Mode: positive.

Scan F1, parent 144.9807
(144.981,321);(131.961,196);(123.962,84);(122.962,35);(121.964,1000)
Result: Likely inorganic or metal-containing ion. (p = 0.80). tR 13.2 min.

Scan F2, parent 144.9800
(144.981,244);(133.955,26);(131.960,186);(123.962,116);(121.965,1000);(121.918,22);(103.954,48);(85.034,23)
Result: Likely inorganic or metal-containing ion. (p = 0.80). tR 13.2 min.

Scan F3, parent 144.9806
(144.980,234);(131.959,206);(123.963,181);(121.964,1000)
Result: Likely inorganic or metal-containing ion. This scan alone may not settle the call. (p = 0.76). tR 13.2 min.

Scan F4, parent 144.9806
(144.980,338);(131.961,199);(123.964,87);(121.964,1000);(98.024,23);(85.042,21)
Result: Likely inorganic or metal-containing ion. (p = 0.80). tR 13.2 min.

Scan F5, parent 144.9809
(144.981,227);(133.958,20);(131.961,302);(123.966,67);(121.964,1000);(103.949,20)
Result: Likely inorganic or metal-containing ion. (p = 0.80). tR 13.3 min.

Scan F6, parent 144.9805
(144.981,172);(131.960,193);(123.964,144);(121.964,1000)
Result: Likely inorganic or metal-containing ion. (p = 0.80). tR 13.3 min.

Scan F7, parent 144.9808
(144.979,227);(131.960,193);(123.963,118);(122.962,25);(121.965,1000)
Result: Likely inorganic or metal-containing ion. (p = 0.80). tR 13.2 min.

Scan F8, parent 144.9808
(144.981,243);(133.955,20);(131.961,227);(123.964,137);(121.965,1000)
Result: Likely inorganic or metal-containing ion. (p = 0.80). tR 13.3 min.

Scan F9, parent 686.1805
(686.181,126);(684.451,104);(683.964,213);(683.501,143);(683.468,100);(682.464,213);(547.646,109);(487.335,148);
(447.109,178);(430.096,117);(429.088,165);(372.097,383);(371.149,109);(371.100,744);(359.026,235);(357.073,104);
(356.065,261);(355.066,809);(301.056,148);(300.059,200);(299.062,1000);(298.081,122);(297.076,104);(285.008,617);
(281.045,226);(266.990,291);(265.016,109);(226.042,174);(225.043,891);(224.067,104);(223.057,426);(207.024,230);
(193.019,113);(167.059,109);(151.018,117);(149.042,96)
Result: Likely siloxane background ion. This scan alone may not settle the call. (p = 0.93). tR 13.2 min.

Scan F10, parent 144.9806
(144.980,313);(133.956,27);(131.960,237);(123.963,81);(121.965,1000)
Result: Likely inorganic or metal-containing ion. This scan alone may not settle the call. (p = 0.75). tR 13.3 min.

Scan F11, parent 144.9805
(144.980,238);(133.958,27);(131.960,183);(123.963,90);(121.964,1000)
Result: Likely inorganic or metal-containing ion. This scan alone may not settle the call. (p = 0.75). tR 13.2 min.

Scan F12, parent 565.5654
(565.563,516) = C36H73N2O2+ (precursor);(562.667,29);(522.640,27);(502.462,34);(451.751,22);(328.350,43);(327.339,168) = C20H43N2O+;(311.314,310);
(310.308,1000) = C20H40NO+;(310.266,28);(310.241,36);(309.327,135) = C20H41N2+;(300.311,48);(299.302,167);(283.281,166);(282.279,767) = C18H36NO+;
(281.289,83);(228.981,29);(197.063,28);(196.991,45);(168.035,32);(133.096,32)
Result: [M+H]+ of C36H72N2O2; probably N-[2-(hexadecanoylamino)ethyl]octadecanamide, CCCCCCCCCCCCCCCCCC(=O)NCCNC(=O)CCCCCCCCCCCCCCC or a near isomer. (p = 0.72). tR 13.1 min.
Structure candidates for C36H72N2O2 [M+H]+, most likely first: N-[2-(hexadecanoylamino)ethyl]octadecanamide, CCCCCCCCCCCCCCCCCC(=O)NCCNC(=O)CCCCCCCCCCCCCCC (72%); something else (28%)

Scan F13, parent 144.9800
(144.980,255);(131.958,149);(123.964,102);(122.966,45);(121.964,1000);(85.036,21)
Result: Likely inorganic or metal-containing ion. This scan alone may not settle the call. (p = 0.76). tR 13.2 min.

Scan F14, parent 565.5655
(565.567,204) = C36H73N2O2+ (precursor);(560.617,38);(544.373,22);(445.195,30);(417.109,24);(342.773,30);(329.335,25);(328.349,24);
(328.315,21);(327.328,176);(311.314,190);(310.310,772) = C20H40NO+;(309.322,96);(309.286,45);(308.301,35);(301.311,24);
(300.314,68);(299.299,93);(284.290,47);(283.280,115);(282.277,1000) = C18H36NO+;(282.213,33);(281.294,61) = C18H37N2+;(267.161,21);
(216.003,25);(201.012,22);(187.066,30)
Result: [M+H]+ of C36H72N2O2; probably N-[2-(hexadecanoylamino)ethyl]octadecanamide, CCCCCCCCCCCCCCCCCC(=O)NCCNC(=O)CCCCCCCCCCCCCCC or a near isomer. This scan alone may not settle the call. (p = 0.74). tR 13.1 min.
Structure candidates for C36H72N2O2 [M+H]+, most likely first: N-[2-(hexadecanoylamino)ethyl]octadecanamide, CCCCCCCCCCCCCCCCCC(=O)NCCNC(=O)CCCCCCCCCCCCCCC (74%); something else (26%)

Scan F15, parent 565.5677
(565.563,289) = C36H73N2O2+ (precursor);(517.826,55);(427.196,44);(395.206,48);(393.747,37);(375.170,46);(327.335,165) = C20H43N2O+;(311.312,119);
(310.311,1000) = C20H40NO+;(310.255,41);(309.328,46);(299.302,126);(285.199,30);(283.736,44);(283.282,122);(282.278,624) = C18H36NO+;
(281.298,151)
Result: [M+H]+ of C36H72N2O2; probably N-[2-(hexadecanoylamino)ethyl]octadecanamide, CCCCCCCCCCCCCCCCCC(=O)NCCNC(=O)CCCCCCCCCCCCCCC or a near isomer. This scan alone may not settle the call. (p = 0.74). tR 13.1 min.
Structure candidates for C36H72N2O2 [M+H]+, most likely first: N-[2-(hexadecanoylamino)ethyl]octadecanamide, CCCCCCCCCCCCCCCCCC(=O)NCCNC(=O)CCCCCCCCCCCCCCC (74%); something else (26%)

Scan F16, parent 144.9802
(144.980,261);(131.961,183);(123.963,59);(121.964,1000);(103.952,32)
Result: Likely inorganic or metal-containing ion. This scan alone may not settle the call. (p = 0.65). tR 13.3 min.

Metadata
Mass spectrometer: maXis 4G
Run details: run type: blank
Study: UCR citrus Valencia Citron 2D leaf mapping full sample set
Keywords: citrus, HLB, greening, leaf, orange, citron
